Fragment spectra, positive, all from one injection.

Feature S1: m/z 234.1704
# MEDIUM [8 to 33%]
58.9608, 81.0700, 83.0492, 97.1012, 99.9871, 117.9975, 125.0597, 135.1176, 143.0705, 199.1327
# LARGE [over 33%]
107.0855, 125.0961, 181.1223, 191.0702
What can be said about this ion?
[M+NH4]+ of C11H20O4; a weak lead is CCC(O)CC1CCC(C(C)C(=O)O)O1 or something close to it. Eluted at 2.6 min.
Assigned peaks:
81.0700 = C6H9+ (loss of C5H15NO4)
83.0492 = C5H7O+ (loss of C6H17NO3)
97.1012 = C7H13+ (loss of C4H11NO4)
107.0855 = C8H11+ (loss of C3H13NO4)
125.0597 = C7H9O2+ (loss of C4H15NO2)
125.0961 = C8H13O+ (loss of C3H11NO3)
135.1176 = C10H15+ (loss of CH9NO4)
181.1223 = C11H17O2+ (loss of 2 H2O + NH3)
199.1327 = C11H19O3+ (loss of H2O + NH3)
Ranked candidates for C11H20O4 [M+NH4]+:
CCC(O)CC1CCC(C(C)C(=O)O)O1 38%
4-hydroxy-6-[(2R)-2-hydroxybutyl]-3,5-dimethyloxan-2-one, CCC(O)CC1OC(=O)C(C)C(O)C1C 12%
4-hydroxy-7-[(2R)-2-hydroxybutyl]-3-methyloxepan-2-one, CCC(O)CC1CCC(O)C(C)C(=O)O1 4%
something else 46%

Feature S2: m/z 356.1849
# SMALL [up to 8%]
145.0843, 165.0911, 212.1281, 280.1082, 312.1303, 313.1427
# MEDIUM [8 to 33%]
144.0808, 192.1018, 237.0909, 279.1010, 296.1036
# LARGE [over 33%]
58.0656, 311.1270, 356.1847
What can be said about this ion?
[M]+ of C21H26NO4; a weak lead is Menisperine, COc1ccc2c(c1O)-c1c(OC)c(OC)cc3c1C(C2)[N+](C)(C)CC3 or something close to it. Eluted at 1.9 min.
Assigned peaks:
58.0656 = C3H8N+
144.0808 = C10H10N+
165.0911 = C10H13O2+ (loss of C11H13NO2)
192.1018 = C11H14NO2+ (loss of C10H12O2)
212.1281 = C11H18NO3+ (loss of C10H8O)
237.0909 = C16H13O2+ (loss of C5H13NO2)
279.1010 = C18H15O3+ (loss of C3H11NO)
296.1036 = C18H16O4+•
311.1270 = C19H19O4+ (loss of C2H7N)
313.1427 = C19H21O4+ (loss of C2H5N)
356.1847 = C21H26NO4+ precursor

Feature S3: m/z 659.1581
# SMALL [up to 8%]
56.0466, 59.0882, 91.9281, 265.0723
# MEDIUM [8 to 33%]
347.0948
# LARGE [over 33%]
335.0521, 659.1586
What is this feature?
[M+Na]+ of C29H32O16; a weak lead is Germanasim E, COc1c2c(cc3occ(-c4ccc(OC5OC(COC6OC(CO)C(O)C(O)C6O)C(O)C(O)C5O)cc4)c(=O)c13)OCO2 or something close to it. Eluted at 2.0 min.
Assigned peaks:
335.0521 = C17H12NaO6+
347.0948 = C12H20NaO10+
659.1586 = C29H32NaO16+ precursor
Ranked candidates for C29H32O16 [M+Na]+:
Germanasim E, COc1c2c(cc3occ(-c4ccc(OC5OC(COC6OC(CO)C(O)C(O)C6O)C(O)C(O)C5O)cc4)c(=O)c13)OCO2 11%
CC(=O)Oc1cc(OC2OC(CO)C(OC3OC(CO)C(O)C(O)C3O)C(O)C2O)cc2oc(-c3ccc(O)cc3)cc(=O)c12 3%
something else 86%

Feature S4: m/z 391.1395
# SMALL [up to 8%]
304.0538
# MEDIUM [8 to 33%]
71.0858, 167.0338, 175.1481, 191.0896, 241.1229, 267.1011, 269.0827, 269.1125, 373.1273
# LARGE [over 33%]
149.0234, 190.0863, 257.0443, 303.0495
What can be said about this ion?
Best ion formula, uncertain: C20H23O8+. The call may need more than this one scan. Eluted at 2.1 min.
Assigned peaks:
71.0858 = C5H11+
149.0234 = C8H5O3+
167.0338 = C8H7O4+
175.1481 = C13H19+
241.1229 = C16H17O2+ (loss of C4H6O6)
257.0443 = C14H9O5+ (loss of C6H14O3)
267.1011 = C17H15O3+ (loss of C3H8O5)
303.0495 = C15H11O7+ (loss of C5H12O)
373.1273 = C20H21O7+ (loss of H2O)

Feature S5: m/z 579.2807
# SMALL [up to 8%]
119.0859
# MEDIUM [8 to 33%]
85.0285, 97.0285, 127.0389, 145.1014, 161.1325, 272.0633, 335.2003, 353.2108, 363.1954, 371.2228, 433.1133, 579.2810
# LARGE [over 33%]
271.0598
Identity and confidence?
[M+H]+ of C30H42O11; probably Hellebrigenin glucoside, CC12CCC3C(CCC4(O)CC(OC5OC(CO)C(O)C(O)C5O)CCC34C=O)C1(O)CCC2c1ccc(=O)oc1 or a near isomer. Class: Steroids and steroid derivatives. Eluted at 2.3 min.
Assigned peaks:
85.0285 = C4H5O2+
97.0285 = C5H5O2+
119.0859 = C9H11+
127.0389 = C6H7O3+
145.1014 = C11H13+
161.1325 = C12H17+
271.0598 = C15H11O5+
335.2003 = C23H27O2+
353.2108 = C23H29O3+
371.2228 = C23H31O4+
579.2810 = C30H43O11+ precursor
Ranked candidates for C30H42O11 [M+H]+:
Hellebrigenin glucoside, CC12CCC3C(CCC4(O)CC(OC5OC(CO)C(O)C(O)C5O)CCC34C=O)C1(O)CCC2c1ccc(=O)oc1 17%
CC12CCC3C(CCC4CC(OC5OC(CO)C(O)C(O)C5O)CCC43C=O)C1(O)CC(O)C2c1ccc(=O)oc1 4%
something else 79%

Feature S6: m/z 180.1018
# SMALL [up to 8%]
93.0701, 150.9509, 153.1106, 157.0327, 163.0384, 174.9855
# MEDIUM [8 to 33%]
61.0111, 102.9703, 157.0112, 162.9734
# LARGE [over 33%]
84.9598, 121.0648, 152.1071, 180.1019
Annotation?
Tentatively fusaric acid, CCCCc1ccc(C(=O)O)nc1 (C10H13NO2, [M+H]+). Eluted at 1.6 min.
Assigned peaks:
121.0648 = C8H9O+ (loss of C2H5NO)
152.1071 = C9H14NO+ (loss of CO)
180.1019 = C10H14NO2+ precursor
Ranked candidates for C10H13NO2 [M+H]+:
fusaric acid, CCCCc1ccc(C(=O)O)nc1 54%
something else 46%

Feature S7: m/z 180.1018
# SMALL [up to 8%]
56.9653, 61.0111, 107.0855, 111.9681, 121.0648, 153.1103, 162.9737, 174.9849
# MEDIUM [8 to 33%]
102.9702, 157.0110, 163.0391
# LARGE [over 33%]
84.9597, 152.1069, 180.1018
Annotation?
Tentatively fusaric acid, CCCCc1ccc(C(=O)O)nc1 (C10H13NO2, [M+H]+). Eluted at 2.0 min.
Assigned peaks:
121.0648 = C8H9O+ (loss of C2H5NO)
152.1069 = C9H14NO+ (loss of CO)
180.1018 = C10H14NO2+ precursor
Ranked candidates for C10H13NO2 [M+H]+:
fusaric acid, CCCCc1ccc(C(=O)O)nc1 54%
something else 46%

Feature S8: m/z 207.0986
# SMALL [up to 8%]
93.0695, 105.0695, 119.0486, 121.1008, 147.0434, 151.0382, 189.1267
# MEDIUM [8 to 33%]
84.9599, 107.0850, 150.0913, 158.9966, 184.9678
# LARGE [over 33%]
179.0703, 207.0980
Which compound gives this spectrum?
Ion formula C10H16NaO3+; adduct and structure open. This ion alone may not settle the call. Much of the strong signal is not assigned to this ion. Eluted at 2.1 min.

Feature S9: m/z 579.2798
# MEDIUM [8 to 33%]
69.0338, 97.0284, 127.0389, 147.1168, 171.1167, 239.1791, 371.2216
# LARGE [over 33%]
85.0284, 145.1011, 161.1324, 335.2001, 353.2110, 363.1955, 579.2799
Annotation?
[M+H]+ of C30H42O11; probably Hellebrigenin glucoside, CC12CCC3C(CCC4(O)CC(OC5OC(CO)C(O)C(O)C5O)CCC34C=O)C1(O)CCC2c1ccc(=O)oc1 or a near isomer. Class: Steroids and steroid derivatives. Eluted at 2.9 min.
Assigned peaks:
69.0338 = C4H5O+
85.0284 = C4H5O2+
97.0284 = C5H5O2+
127.0389 = C6H7O3+
145.1011 = C11H13+
147.1168 = C11H15+
161.1324 = C12H17+
171.1167 = C13H15+
239.1791 = C18H23+
335.2001 = C23H27O2+
353.2110 = C23H29O3+
371.2216 = C23H31O4+
579.2799 = C30H43O11+ precursor
Ranked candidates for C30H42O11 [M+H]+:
Hellebrigenin glucoside, CC12CCC3C(CCC4(O)CC(OC5OC(CO)C(O)C(O)C5O)CCC34C=O)C1(O)CCC2c1ccc(=O)oc1 18%
CC12CCC3C(CCC4CC(OC5OC(CO)C(O)C(O)C5O)CCC43C=O)C1(O)CC(O)C2c1ccc(=O)oc1 4%
something else 78%

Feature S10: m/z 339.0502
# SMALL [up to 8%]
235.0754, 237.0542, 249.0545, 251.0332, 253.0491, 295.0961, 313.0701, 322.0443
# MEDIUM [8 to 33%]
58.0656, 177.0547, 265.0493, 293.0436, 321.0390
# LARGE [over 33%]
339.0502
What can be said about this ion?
C18H11O7+; most likely C18H10O7 as [M+H]+. No structure assigned. Eluted at 1.8 min.
Assigned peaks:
237.0542 = C15H9O3+ (loss of C3H2O4)
249.0545 = C16H9O3+ (loss of C2H2O4)
253.0491 = C15H9O4+ (loss of C3H2O3)
265.0493 = C16H9O4+ (loss of C2H2O3)
293.0436 = C17H9O5+ (loss of CH2O2)
339.0502 = C18H11O7+ precursor

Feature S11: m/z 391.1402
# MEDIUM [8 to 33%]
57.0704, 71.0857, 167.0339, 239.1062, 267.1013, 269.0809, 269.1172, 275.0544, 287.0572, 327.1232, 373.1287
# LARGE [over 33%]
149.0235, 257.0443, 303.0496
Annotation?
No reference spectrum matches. Ranked ion formulas (unconfirmed): C20H23O8+ (score 0.66, explains 89%); C21H19N4O4+ (score 0.14, explains 92%). Top candidate: [M+H]+ of C20H22O8. Under C20H23O8+: main product ions: 373.1287 C20H21O7+, 327.1232 C19H19O5+, 303.0496 C15H11O7+, 275.0544 C14H11O6+, 269.1172 C17H17O3+, 269.0809 C16H13O4+, 267.1013 C17H15O3+, 257.0443 C14H9O5+, 239.1062 C16H15O2+, 167.0339 C8H7O4+, 149.0235 C8H5O3+, 71.0857 C5H11+, 57.0704 C4H9+. Mass differences fit H2O to 373.1287, CH2O2 + H2O to 327.1232. Eluted at 2.6 min.

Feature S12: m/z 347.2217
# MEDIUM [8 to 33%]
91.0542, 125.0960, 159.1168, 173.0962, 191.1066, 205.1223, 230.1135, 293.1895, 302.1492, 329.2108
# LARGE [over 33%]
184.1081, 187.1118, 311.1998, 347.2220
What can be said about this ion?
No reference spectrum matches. Formula: undetermined. Mass differences fit H2O to 329.2108, 2 H2O to 311.1998, 3 H2O to 293.1895. Fragments with one fitting formula: 159.1168 C12H15+, 91.0542 C7H7+. Eluted at 2.3 min.

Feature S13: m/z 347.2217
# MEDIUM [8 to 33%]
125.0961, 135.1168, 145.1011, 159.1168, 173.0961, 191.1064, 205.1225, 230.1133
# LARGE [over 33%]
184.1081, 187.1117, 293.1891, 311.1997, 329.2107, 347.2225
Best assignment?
Ion formula C21H31O4+; adduct and structure open. Eluted at 2.1 min.
Assigned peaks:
125.0961 = C8H13O+
135.1168 = C10H15+
145.1011 = C11H13+
159.1168 = C12H15+ (loss of C9H16O4)
173.0961 = C12H13O+ (loss of C9H18O3)
187.1117 = C13H15O+ (loss of C8H16O3)
191.1064 = C12H15O2+ (loss of C9H16O2)
205.1225 = C13H17O2+ (loss of C8H14O2)
293.1891 = C21H25O+ (loss of 3 H2O)
311.1997 = C21H27O2+ (loss of 2 H2O)
329.2107 = C21H29O3+ (loss of H2O)
347.2225 = C21H31O4+ precursor
Ranked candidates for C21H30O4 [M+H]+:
CC(=O)C1CCC2C3=CC(=O)C4CC(O)C(O)CC4(C)C3CCC12C 14%
CC(=O)C1CCC2C3CC(O)C4=CC(=O)CC(O)C4(C)C3CCC12C 7%
CC(=O)C1CCC2C3C(=O)C=C4CC(O)CCC4(C)C3C(O)CC12C 5%
something else 74%

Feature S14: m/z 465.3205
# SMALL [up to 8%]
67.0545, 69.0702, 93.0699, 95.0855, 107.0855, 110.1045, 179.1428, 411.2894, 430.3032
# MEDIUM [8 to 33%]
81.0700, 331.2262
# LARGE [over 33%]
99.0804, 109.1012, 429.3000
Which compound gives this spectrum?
[M+H]+ of C27H44O6; a weak lead is Ecdysone, CC(C(O)CCC(C)(C)O)C1CCC2(O)C3=CC(=O)C4CC(O)C(O)CC4(C)C3CCC12C or something close to it. Class: Steroids and steroid derivatives. Eluted at 2.9 min.
Assigned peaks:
67.0545 = C5H7+
69.0702 = C5H9+
81.0700 = C6H9+
93.0699 = C7H9+
95.0855 = C7H11+
99.0804 = C6H11O+
107.0855 = C8H11+
109.1012 = C8H13+
179.1428 = C12H19O+
331.2262 = C21H31O3+ (loss of C6H14O3)
411.2894 = C27H39O3+ (loss of 3 H2O)
429.3000 = C27H41O4+ (loss of 2 H2O)
Ranked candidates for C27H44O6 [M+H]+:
Ecdysone, CC(C(O)CCC(C)(C)O)C1CCC2(O)C3=CC(=O)C4CC(O)C(O)CC4(C)C3CCC12C 30%
CC(C)(O)CCC(O)C(C)(O)C1CCC2C3=CC(=O)C4CC(O)C(O)CC4(C)C3CCC21C 19%
2-Deoxy-20-hydroxyecdysone, CC(C)(O)CCC(O)C(C)(O)C1CCC2(O)C3=CC(=O)C4CC(O)CCC4(C)C3CCC12C 5%
Ponasterone A, CC(C)CCC(O)C(C)(O)C1CCC2(O)C3=CC(=O)C4CC(O)C(O)CC4(C)C3CCC12C 4%
something else 42%

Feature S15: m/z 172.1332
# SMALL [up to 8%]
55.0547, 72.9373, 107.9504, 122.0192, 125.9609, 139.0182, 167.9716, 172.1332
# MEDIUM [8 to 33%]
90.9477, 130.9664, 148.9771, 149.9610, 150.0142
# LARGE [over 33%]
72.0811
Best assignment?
Best ion formula, uncertain: C9H18NO2+. Eluted at 2.4 min.
Assigned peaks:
55.0547 = C4H7+ (loss of C5H11NO2)
72.0811 = C4H10N+ (loss of C5H8O2)
172.1332 = C9H18NO2+ precursor

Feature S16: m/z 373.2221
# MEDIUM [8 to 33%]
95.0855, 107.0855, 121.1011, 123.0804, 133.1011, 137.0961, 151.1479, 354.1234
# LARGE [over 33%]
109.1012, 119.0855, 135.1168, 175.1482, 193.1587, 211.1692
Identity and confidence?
C19H33O7+; most likely C19H32O7 as [M+H]+. No structure assigned. Class: Fatty Acyls. Eluted at 2.5 min.
Assigned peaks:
95.0855 = C7H11+
107.0855 = C8H11+
109.1012 = C8H13+
119.0855 = C9H11+
121.1011 = C9H13+
123.0804 = C8H11O+
133.1011 = C10H13+
135.1168 = C10H15+
137.0961 = C9H13O+
151.1479 = C11H19+
175.1482 = C13H19+ (loss of C6H14O7)
193.1587 = C13H21O+ (loss of C6H12O6)
211.1692 = C13H23O2+ (loss of C6H10O5)
Ranked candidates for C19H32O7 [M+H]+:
CC1=CC(=O)CC(C)(C)C1CCC(C)OC1OC(CO)C(O)C(O)C1O 12%
something else 88%

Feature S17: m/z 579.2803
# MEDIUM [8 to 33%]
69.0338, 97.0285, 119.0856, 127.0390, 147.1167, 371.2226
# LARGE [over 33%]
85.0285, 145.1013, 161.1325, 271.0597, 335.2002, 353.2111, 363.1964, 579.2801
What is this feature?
[M+H]+ of C30H42O11; probably Hellebrigenin glucoside, CC12CCC3C(CCC4(O)CC(OC5OC(CO)C(O)C(O)C5O)CCC34C=O)C1(O)CCC2c1ccc(=O)oc1 or a near isomer. Class: Steroids and steroid derivatives. Eluted at 2.5 min.
Assigned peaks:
69.0338 = C4H5O+
85.0285 = C4H5O2+
97.0285 = C5H5O2+
119.0856 = C9H11+
127.0390 = C6H7O3+
145.1013 = C11H13+
147.1167 = C11H15+
161.1325 = C12H17+
271.0597 = C15H11O5+
335.2002 = C23H27O2+
353.2111 = C23H29O3+
371.2226 = C23H31O4+
579.2801 = C30H43O11+ precursor
Ranked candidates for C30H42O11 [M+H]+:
Hellebrigenin glucoside, CC12CCC3C(CCC4(O)CC(OC5OC(CO)C(O)C(O)C5O)CCC34C=O)C1(O)CCC2c1ccc(=O)oc1 18%
CC12CCC3C(CCC4CC(OC5OC(CO)C(O)C(O)C5O)CCC43C=O)C1(O)CC(O)C2c1ccc(=O)oc1 4%
something else 78%

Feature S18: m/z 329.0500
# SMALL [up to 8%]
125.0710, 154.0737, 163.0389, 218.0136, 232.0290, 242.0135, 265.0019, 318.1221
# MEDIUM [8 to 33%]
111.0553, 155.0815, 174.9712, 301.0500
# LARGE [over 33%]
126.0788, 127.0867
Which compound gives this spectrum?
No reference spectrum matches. Ranked ion formulas (unconfirmed): C10H15N2NaO7P+ (score 0.11, explains 72%). Fragments with one fitting formula: 127.0867 C6H11N2O+, 111.0553 C5H7N2O+. Eluted at 2.5 min.

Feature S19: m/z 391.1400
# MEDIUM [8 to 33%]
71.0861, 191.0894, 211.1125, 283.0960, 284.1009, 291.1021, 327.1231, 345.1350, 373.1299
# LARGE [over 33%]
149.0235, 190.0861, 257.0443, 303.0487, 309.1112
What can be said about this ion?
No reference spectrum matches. Formula: undetermined. Mass differences fit H2O to 373.1299, CH2O2 to 345.1350, CH2O2 + H2O to 327.1231. Fragments with one fitting formula: 71.0861 C5H11+. Eluted at 1.9 min.

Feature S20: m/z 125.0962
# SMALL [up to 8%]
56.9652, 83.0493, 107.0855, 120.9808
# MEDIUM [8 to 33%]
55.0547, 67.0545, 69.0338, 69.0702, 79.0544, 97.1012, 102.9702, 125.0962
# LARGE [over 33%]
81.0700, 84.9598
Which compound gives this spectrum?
C8H13O+; most likely C8H12O as [M+H]+. No structure assigned. Eluted at 2.3 min.
Assigned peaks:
55.0547 = C4H7+ (loss of C4H6O)
67.0545 = C5H7+ (loss of C3H6O)
69.0338 = C4H5O+ (loss of C4H8)
69.0702 = C5H9+ (loss of C3H4O)
79.0544 = C6H7+ (loss of C2H6O)
81.0700 = C6H9+ (loss of C2H4O)
83.0493 = C5H7O+ (loss of C3H6)
97.1012 = C7H13+ (loss of CO)
107.0855 = C8H11+ (loss of H2O)
125.0962 = C8H13O+ precursor
Ranked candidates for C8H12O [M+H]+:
3,5-Dimethyl-2-cyclohexen-1-one, CC1=CC(=O)CC(C)C1 4%
3,4-dimethylcyclohex-2-en-1-one, CC1=CC(=O)CCC1C 4%
2,5-dimethylcyclohex-2-en-1-one, CC1=CCC(C)CC1=O 4%
something else 88%

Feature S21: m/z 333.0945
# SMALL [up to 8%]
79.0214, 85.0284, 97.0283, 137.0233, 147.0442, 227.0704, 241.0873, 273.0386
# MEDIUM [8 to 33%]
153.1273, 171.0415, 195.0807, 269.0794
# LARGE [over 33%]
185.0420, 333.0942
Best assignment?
[M+Na]+ of C15H18O7; a weak lead is 1-O-trans-cinnamoyl-beta-D-glucopyranose, O=C(C=Cc1ccccc1)OC1OC(CO)C(O)C(O)C1O or something close to it. Eluted at 1.9 min.
Assigned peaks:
85.0284 = C4H5O2+
97.0283 = C5H5O2+
137.0233 = C7H5O3+ (loss of C8H13NaO4)
147.0442 = C9H7O2+ (loss of C6H11NaO5)
171.0415 = C9H8NaO2+ (loss of C6H10O5)
185.0420 = C6H10NaO5+ (loss of C9H8O2)
195.0807 = C14H11O+ (loss of CH7NaO6)
227.0704 = C14H11O3+ (loss of CH7NaO4)
241.0873 = C15H13O3+ (loss of H5NaO4)
269.0794 = C14H14NaO4+ (loss of CH2O2 + H2O)
333.0942 = C15H18NaO7+ precursor
Ranked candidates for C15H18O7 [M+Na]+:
1-O-trans-cinnamoyl-beta-D-glucopyranose, O=C(C=Cc1ccccc1)OC1OC(CO)C(O)C(O)C1O 52%
something else 48%

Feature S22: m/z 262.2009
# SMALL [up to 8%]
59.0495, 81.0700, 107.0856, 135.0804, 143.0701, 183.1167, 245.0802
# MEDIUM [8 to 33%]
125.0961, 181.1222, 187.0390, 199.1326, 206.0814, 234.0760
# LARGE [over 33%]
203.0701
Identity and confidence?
Ion formula C13H28NO4+; adduct and structure open. A better scan would help confirm this. Much of the strong signal is not assigned to this ion. Eluted at 2.3 min.

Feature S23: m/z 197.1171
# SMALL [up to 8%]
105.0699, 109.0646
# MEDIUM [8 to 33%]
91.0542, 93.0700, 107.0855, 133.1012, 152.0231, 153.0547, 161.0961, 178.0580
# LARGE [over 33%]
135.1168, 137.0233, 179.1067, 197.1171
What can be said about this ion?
Likely Loliolide, CC1(C)CC(O)CC2(C)OC(=O)C=C12 (C11H16O3, [M+H]+). Class: Benzofurans. Eluted at 2.0 min.
Assigned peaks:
91.0542 = C7H7+ (loss of C4H10O3)
93.0700 = C7H9+ (loss of C4H8O3)
105.0699 = C8H9+ (loss of C3H8O3)
107.0855 = C8H11+ (loss of C3H6O3)
109.0646 = C7H9O+ (loss of C4H8O2)
133.1012 = C10H13+ (loss of CH2O2 + H2O)
135.1168 = C10H15+ (loss of CH2O3)
153.0547 = C8H9O3+ (loss of C3H8)
161.0961 = C11H13O+ (loss of 2 H2O)
179.1067 = C11H15O2+ (loss of H2O)
197.1171 = C11H17O3+ precursor
Ranked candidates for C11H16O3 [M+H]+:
Loliolide, CC1(C)CC(O)CC2(C)OC(=O)C=C12 78%
something else 22%

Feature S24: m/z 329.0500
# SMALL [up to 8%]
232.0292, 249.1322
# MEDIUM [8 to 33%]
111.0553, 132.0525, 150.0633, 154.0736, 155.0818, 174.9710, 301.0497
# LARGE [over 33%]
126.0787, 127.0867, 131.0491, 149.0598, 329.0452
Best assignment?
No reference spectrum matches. Ranked ion formulas (unconfirmed): C10H15N2NaO7P+ (score 0.12, explains 79%). Fragments with one fitting formula: 127.0867 C6H11N2O+, 111.0553 C5H7N2O+. Eluted at 2.1 min.

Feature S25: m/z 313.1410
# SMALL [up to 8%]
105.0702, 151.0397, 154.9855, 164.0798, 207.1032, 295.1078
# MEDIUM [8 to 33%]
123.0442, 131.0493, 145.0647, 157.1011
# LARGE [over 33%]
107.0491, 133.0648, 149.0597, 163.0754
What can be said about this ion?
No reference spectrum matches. Formula: undetermined. Fragments with one fitting formula: 157.1011 C12H13+, 123.0442 C7H7O2+, 105.0702 C8H9+. Eluted at 2.7 min.

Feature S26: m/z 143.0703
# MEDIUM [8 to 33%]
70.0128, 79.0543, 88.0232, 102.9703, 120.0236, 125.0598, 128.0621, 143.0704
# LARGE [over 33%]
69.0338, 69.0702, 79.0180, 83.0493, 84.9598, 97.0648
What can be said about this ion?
C7H11O3+; most likely C7H10O3 as [M+H]+. No structure assigned. Eluted at 2.3 min.
Assigned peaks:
69.0338 = C4H5O+ (loss of C3H6O2)
69.0702 = C5H9+ (loss of C2H2O3)
79.0180 = C5H3O+ (loss of C2H8O2)
79.0543 = C6H7+ (loss of CH2O2 + H2O)
83.0493 = C5H7O+ (loss of C2H4O2)
97.0648 = C6H9O+ (loss of CH2O2)
125.0598 = C7H9O2+ (loss of H2O)
143.0704 = C7H11O3+ precursor
Ranked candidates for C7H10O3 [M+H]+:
5-Ethyl-3-hydroxy-4-methyl-2(5H)-furanone, (+)-, CCC1OC(=O)C(O)=C1C 11%
something else 89%

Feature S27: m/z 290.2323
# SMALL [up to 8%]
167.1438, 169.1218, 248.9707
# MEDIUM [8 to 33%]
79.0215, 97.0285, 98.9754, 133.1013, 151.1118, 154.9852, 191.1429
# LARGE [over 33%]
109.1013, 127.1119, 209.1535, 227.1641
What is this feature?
Best ion formula, uncertain: C15H32NO4+. Eluted at 2.0 min.
Assigned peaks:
97.0285 = C5H5O2+ (loss of C10H27NO2)
109.1013 = C8H13+ (loss of C7H19NO4)
127.1119 = C8H15O+ (loss of C7H17NO3)
133.1013 = C10H13+ (loss of C5H19NO4)
151.1118 = C10H15O+ (loss of C5H17NO3)
191.1429 = C13H19O+ (loss of C2H13NO3)
209.1535 = C13H21O2+ (loss of C2H11NO2)
227.1641 = C13H23O3+ (loss of C2H9NO)

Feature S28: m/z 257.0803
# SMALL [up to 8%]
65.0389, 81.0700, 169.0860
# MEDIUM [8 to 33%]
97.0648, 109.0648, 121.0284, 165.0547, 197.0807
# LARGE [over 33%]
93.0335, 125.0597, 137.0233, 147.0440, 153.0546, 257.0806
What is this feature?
Best ion formula, uncertain: C15H13O4+. A better scan would help confirm this. Eluted at 1.9 min.
Assigned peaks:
65.0389 = C5H5+ (loss of C10H8O4)
93.0335 = C6H5O+ (loss of C9H8O3)
109.0648 = C7H9O+ (loss of C8H4O3)
121.0284 = C7H5O2+ (loss of C8H8O2)
125.0597 = C7H9O2+ (loss of C8H4O2)
137.0233 = C7H5O3+ (loss of C8H8O)
147.0440 = C9H7O2+ (loss of C6H6O2)
153.0546 = C8H9O3+ (loss of C7H4O)
165.0547 = C9H9O3+ (loss of C6H4O)
257.0806 = C15H13O4+ precursor

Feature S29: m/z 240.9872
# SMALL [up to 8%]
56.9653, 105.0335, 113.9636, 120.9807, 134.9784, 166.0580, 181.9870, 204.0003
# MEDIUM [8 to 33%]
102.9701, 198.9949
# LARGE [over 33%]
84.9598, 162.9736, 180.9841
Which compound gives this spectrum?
Likely inorganic or metal-containing ion. Eluted at 1.7 min.

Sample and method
Instrument: Q-Exactive plus
Run type: standard
Dose: concentration level 1
Material: NIH standard mixture
Method: MS1 resolution 17K, TOP8
Study: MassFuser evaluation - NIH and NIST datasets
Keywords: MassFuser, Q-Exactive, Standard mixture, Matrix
